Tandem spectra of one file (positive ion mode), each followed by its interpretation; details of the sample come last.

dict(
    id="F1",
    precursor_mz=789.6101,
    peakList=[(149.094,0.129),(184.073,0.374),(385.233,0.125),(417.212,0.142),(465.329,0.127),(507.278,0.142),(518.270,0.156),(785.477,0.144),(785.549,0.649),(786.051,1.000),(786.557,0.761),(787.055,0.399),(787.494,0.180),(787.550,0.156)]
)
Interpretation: Best ion formula, uncertain: C43H86N2O8P+. Some main peaks are unassigned, so the spectrum may be mixed. Eluted at 428 s.

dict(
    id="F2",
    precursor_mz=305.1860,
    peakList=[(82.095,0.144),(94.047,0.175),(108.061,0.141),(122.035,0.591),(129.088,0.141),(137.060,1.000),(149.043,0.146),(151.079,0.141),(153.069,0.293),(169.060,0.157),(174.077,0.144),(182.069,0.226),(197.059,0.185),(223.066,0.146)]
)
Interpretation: Best ion formula, uncertain: C17H25N2O3+. Eluted at 155 s.

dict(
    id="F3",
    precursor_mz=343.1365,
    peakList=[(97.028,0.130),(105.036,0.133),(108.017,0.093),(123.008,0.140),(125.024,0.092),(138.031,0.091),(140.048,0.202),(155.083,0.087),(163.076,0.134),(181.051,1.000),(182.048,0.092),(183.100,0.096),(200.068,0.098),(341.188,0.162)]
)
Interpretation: Best ion formula, uncertain: C16H23O8+. This scan alone may not settle the call. Eluted at 188 s.

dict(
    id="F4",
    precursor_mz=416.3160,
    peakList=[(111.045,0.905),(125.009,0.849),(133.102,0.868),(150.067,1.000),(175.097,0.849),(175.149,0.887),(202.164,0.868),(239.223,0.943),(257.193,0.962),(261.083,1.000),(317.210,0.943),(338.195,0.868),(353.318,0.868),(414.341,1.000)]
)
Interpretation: Best ion formula, uncertain: C26H42NO3+. Eluted at 403 s.

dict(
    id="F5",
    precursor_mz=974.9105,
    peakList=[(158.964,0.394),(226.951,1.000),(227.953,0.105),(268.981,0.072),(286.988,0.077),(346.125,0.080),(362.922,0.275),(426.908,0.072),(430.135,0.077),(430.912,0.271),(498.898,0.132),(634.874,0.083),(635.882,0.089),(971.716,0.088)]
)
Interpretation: Best ion formula, uncertain: C62H120NO6+. Some main peaks are unassigned, so the spectrum may be mixed. Eluted at 574 s.

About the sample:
Source given for the study: LapTop
Mass spectrometer: maXis
Study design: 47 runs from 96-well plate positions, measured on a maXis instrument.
Project: LapTop v2
